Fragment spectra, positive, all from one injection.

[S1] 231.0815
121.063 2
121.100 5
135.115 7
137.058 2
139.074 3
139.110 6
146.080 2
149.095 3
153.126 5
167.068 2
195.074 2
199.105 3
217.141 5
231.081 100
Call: Ion formula probably C8H16NaO6+. The call may need more than this one scan. Elutes at 0.8 min.

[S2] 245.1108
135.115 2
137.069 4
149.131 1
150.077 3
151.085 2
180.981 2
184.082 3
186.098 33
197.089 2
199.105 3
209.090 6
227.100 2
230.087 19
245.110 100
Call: [M+H]+ of C10H16N2O5, probably Palythine, COC1=C(NCC(=O)O)CC(O)(CO)CC1=N. Class: Carboxylic acids and derivatives. Elutes at 0.8 min.
Assigned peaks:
- 137.069: C7H9N2O+
- 151.085: C8H11N2O+ (C2H6O4 lost)
- 184.082: C8H12N2O3+•
- 197.089: C9H13N2O3+ (CH4O2 lost)
- 199.105: C9H15N2O3+ (CH2O2 lost)
- 209.090: C10H13N2O3+ (2 H2O lost)
- 227.100: C10H15N2O4+ (H2O lost)
- 230.087: C9H14N2O5+•
- 245.110: C10H17N2O5+ precursor
Possible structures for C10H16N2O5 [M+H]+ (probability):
- 0.78 Palythine, COC1=C(NCC(=O)O)CC(O)(CO)CC1=N
- 0.22 other

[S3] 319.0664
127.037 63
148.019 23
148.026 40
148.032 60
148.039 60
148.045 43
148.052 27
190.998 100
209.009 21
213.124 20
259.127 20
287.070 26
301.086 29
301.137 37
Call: Likely O=S(=O)(O)CC1OC(OCC(O)CO)C(O)C(O)C1O or a close isomer (C9H18O10S, [M+H]+). Elutes at 0.8 min.

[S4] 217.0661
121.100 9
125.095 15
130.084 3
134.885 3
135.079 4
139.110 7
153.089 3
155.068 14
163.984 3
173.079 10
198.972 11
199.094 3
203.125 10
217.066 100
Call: Ion formula probably C7H14NaO6+. The call may need more than this one scan. Elutes at 0.8 min.

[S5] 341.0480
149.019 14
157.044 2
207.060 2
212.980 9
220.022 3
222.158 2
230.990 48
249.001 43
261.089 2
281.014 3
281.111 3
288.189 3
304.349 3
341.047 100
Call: [M+Na]+ of C9H18O10S; a weak lead is O=S(=O)(O)CC1OC(OCC(O)CO)C(O)C(O)C1O or something close to it. Elutes at 0.9 min.
Assigned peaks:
- 249.001: C6H10NaO7S+ (C3H8O3 lost)
- 341.047: C9H18NaO10S+ precursor
Possible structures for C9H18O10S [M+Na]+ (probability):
- 0.42 O=S(=O)(O)CC1OC(OCC(O)CO)C(O)C(O)C1O
- 0.31 O=S(=O)(O)CC1OC(OC(CO)CO)C(O)C(O)C1O
- 0.27 other

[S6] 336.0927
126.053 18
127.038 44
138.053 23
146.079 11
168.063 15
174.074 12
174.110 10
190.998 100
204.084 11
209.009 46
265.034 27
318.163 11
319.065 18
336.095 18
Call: Ion formula probably C9H22NO10S+. Elutes at 0.9 min.
Assigned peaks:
- 127.038: C6H7O3+
- 168.063: C8H10NO3+
- 174.074: C7H12NO4+
- 174.110: C8H16NO3+
- 190.998: C6H7O5S+
- 204.084: C8H14NO5+
- 209.009: C6H9O6S+
- 265.034: C9H13O7S+ (H9NO3 lost)
- 319.065: C9H19O10S+ (NH3 lost)
- 336.095: C9H22NO10S+ precursor

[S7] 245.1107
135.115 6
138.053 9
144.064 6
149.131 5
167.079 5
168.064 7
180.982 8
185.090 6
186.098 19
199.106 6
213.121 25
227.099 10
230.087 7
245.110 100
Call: Ion C10H17N2O5+, likely [M+H]+ of C10H16N2O5; structure open. Class: Carboxylic acids and derivatives. Elutes at 0.9 min.
Assigned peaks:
- 138.053: C7H8NO2+
- 144.064: C6H10NO3+
- 167.079: C8H11N2O2+ (C2H6O3 lost)
- 168.064: C8H10NO3+ (C2H7NO2 lost)
- 185.090: C8H13N2O3+ (C2H4O2 lost)
- 199.106: C9H15N2O3+ (CH2O2 lost)
- 227.099: C10H15N2O4+ (H2O lost)
- 230.087: C9H14N2O5+•
- 245.110: C10H17N2O5+ precursor
Possible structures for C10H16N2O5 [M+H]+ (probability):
- 0.37 Palythine, COC1=C(N)CC(O)(CO)CC1=NCC(=O)O
- 0.63 other

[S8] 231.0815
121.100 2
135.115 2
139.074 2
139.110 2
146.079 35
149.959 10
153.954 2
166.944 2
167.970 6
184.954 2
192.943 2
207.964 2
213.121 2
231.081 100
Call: Ion formula probably C8H16NaO6+. The call may need more than this one scan. Elutes at 0.9 min.

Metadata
Acquired on: Orbitrap Fusion
Preparation in this study: Positive mode LC-MS/MS on an Orbitrap Fusion; MS2 acquisition.
Method: positive mode, MS2, Orbitrap Fusion
Data set: DOM Interlab-LCMS 2021 - lab20
Keywords: Marine DOM, algal extracts, interlab study
Accession: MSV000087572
